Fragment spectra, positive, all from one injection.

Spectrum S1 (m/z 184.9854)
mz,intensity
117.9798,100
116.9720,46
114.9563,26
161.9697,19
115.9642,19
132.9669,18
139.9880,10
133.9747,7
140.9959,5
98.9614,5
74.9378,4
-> Likely inorganic or metal-containing ion. tR 390 s.

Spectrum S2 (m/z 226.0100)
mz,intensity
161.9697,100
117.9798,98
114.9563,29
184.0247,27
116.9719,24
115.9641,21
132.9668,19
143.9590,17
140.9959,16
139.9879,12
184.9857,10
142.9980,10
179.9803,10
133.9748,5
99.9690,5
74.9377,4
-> Likely inorganic or metal-containing ion. tR 372 s.

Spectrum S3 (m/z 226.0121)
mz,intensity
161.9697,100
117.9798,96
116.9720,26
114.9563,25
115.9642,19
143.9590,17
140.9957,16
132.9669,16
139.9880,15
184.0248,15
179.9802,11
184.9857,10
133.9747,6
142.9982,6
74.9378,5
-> Likely inorganic or metal-containing ion. tR 382 s.

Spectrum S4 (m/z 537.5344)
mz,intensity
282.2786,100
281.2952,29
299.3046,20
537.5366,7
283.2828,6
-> Tentatively N-[2-(hexadecanoylamino)ethyl]hexadecanamide, CCCCCCCCCCCCCCCC(=O)NCCNC(=O)CCCCCCCCCCCCCCC or a related isomer (C34H68N2O2, [M+H]+). Likely class: Fatty Acyls. tR 373 s.
Possible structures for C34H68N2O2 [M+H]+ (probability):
N-[2-(hexadecanoylamino)ethyl]hexadecanamide, CCCCCCCCCCCCCCCC(=O)NCCNC(=O)CCCCCCCCCCCCCCC (0.68)
not listed (0.32)

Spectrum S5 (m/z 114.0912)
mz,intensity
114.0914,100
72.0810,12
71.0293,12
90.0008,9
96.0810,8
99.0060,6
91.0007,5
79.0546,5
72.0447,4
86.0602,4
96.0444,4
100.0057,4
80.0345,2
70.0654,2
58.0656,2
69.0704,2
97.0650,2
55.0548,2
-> Assigned ions: 96.0810 C6H10N+, 79.0546 C6H7+, 72.0810 C4H10N+. Likely formula C6H11NO ([M+H]+, ion C6H12NO+). tR 391 s.

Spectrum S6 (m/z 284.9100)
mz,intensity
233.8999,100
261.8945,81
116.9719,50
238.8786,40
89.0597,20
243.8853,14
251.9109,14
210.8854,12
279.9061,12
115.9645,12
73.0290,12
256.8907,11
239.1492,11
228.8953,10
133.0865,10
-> Likely inorganic or metal-containing ion. tR 392 s.

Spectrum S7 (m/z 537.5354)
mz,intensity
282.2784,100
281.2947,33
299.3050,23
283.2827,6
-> Tentatively N-[2-(hexadecanoylamino)ethyl]hexadecanamide, CCCCCCCCCCCCCCCC(=O)NCCNC(=O)CCCCCCCCCCCCCCC or a related isomer (C34H68N2O2, [M+H]+). Likely class: Fatty Acyls. tR 394 s.
Possible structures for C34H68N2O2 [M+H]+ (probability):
N-[2-(hexadecanoylamino)ethyl]hexadecanamide, CCCCCCCCCCCCCCCC(=O)NCCNC(=O)CCCCCCCCCCCCCCC (0.68)
not listed (0.32)

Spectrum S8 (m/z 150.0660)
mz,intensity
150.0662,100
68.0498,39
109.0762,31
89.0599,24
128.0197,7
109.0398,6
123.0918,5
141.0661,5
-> Ion formula probably C7H8N3O+. tR 372 s.

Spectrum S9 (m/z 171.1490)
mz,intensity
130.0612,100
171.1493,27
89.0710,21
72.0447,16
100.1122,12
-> Fragment formulas: 100.1122 C6H14N+, 89.0710 C3H9N2O+, 72.0447 C3H6NO+. Likely formula C9H18N2O ([M+H]+, ion C9H19N2O+). Much of the strong signal is not assigned to this ion. tR 387 s.

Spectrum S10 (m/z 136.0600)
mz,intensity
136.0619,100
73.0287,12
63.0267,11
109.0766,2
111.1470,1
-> Ion formula probably C4H10NO4+. A better scan would help confirm this. tR 393 s.

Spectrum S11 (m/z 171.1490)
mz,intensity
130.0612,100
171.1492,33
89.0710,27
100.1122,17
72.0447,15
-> Likely formula C9H18N2O ([M+H]+, ion C9H19N2O+). Much of the strong signal is not assigned to this ion. tR 376 s.

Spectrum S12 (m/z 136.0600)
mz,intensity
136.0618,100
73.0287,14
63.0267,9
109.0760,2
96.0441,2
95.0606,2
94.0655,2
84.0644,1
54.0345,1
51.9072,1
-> Ion formula probably C4H10NO4+. A better scan would help confirm this. tR 381 s.

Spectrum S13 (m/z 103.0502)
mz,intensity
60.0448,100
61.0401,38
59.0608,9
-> Assigned ions: 60.0448 C2H6NO+, 59.0608 C2H7N2+. Likely Acetylurea, CC(=O)NC(N)=O (C3H6N2O2, [M+H]+). tR 382 s.
Possible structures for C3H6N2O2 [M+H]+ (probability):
Acetylurea, CC(=O)NC(N)=O (0.80)
not listed (0.20)

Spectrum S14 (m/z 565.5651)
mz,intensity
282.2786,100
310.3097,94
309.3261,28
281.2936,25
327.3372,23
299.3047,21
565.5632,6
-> Likely N-[2-(hexadecanoylamino)ethyl]octadecanamide, CCCCCCCCCCCCCCCCCC(=O)NCCNC(=O)CCCCCCCCCCCCCCC or a close isomer (C36H72N2O2, [M+H]+). Likely class: Fatty Acyls. tR 392 s.
Possible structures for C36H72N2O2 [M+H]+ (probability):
N-[2-(hexadecanoylamino)ethyl]octadecanamide, CCCCCCCCCCCCCCCCCC(=O)NCCNC(=O)CCCCCCCCCCCCCCC (0.73)
not listed (0.27)

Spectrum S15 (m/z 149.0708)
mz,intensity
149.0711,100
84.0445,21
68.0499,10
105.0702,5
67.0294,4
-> Fragment formulas: 84.0445 C4H6NO+, 68.0499 C4H6N+, 67.0294 C3H3N2+. Likely formula C8H8N2O ([M+H]+, ion C8H9N2O+). tR 377 s.

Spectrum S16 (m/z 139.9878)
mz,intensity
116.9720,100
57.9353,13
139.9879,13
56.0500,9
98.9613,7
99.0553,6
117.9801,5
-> Likely inorganic or metal-containing ion. A better scan would help confirm this. tR 386 s.

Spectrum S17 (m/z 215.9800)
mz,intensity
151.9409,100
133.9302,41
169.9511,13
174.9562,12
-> Likely inorganic or metal-containing ion. tR 385 s.

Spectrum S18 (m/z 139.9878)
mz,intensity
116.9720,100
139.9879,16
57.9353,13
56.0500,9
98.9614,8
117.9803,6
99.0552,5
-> Likely inorganic or metal-containing ion. A better scan would help confirm this. tR 375 s.

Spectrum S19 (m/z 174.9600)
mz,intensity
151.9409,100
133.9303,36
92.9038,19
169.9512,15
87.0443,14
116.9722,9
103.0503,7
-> Likely inorganic or metal-containing ion. tR 383 s.

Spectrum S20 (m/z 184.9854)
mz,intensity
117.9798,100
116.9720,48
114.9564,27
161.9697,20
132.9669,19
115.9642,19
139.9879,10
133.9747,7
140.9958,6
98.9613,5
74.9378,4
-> Likely inorganic or metal-containing ion. tR 380 s.

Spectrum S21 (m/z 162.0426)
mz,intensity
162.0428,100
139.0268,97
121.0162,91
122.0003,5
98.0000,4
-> Likely calcium adduct ion: CaC2H10N4O2+. tR 377 s.

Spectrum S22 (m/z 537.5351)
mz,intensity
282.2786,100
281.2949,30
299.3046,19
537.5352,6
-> Likely N-[2-(hexadecanoylamino)ethyl]hexadecanamide, CCCCCCCCCCCCCCCC(=O)NCCNC(=O)CCCCCCCCCCCCCCC or a close isomer (C34H68N2O2, [M+H]+). Likely class: Fatty Acyls. tR 384 s.
Possible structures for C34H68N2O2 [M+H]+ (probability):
N-[2-(hexadecanoylamino)ethyl]hexadecanamide, CCCCCCCCCCCCCCCC(=O)NCCNC(=O)CCCCCCCCCCCCCCC (0.73)
2-hexyl-N-[2-(2-hexyldecanoylamino)ethyl]decanamide, CCCCCCCCC(CCCCCC)C(=O)NCCNC(=O)C(CCCCCC)CCCCCCCC (0.04)
not listed (0.23)

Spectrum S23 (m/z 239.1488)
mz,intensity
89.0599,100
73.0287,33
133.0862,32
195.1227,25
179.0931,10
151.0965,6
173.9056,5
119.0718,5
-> Likely pentaethylene glycol, OCCOCCOCCOCCOCCO (C10H22O6, [M+H]+). Likely class: Organooxygen compounds. tR 384 s.
Possible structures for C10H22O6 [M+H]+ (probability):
pentaethylene glycol, OCCOCCOCCOCCOCCO (0.87)
not listed (0.13)

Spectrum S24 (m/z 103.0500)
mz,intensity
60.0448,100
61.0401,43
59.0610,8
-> Likely Acetylurea, CC(=O)NC(N)=O (C3H6N2O2, [M+H]+). tR 392 s.
Possible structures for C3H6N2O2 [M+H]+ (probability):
Acetylurea, CC(=O)NC(N)=O (0.80)
not listed (0.20)

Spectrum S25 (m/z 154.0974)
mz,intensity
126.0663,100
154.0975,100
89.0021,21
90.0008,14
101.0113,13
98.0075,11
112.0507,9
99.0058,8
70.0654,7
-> Likely formula C7H11N3O ([M+H]+, ion C7H12N3O+). tR 378 s.

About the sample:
Source given for the study: environmental samples
Acquired on: Q Exactive
Preparation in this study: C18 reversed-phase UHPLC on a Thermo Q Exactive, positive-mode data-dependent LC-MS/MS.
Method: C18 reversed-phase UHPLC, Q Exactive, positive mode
Project: EMP 500 Metabolomics
Tags: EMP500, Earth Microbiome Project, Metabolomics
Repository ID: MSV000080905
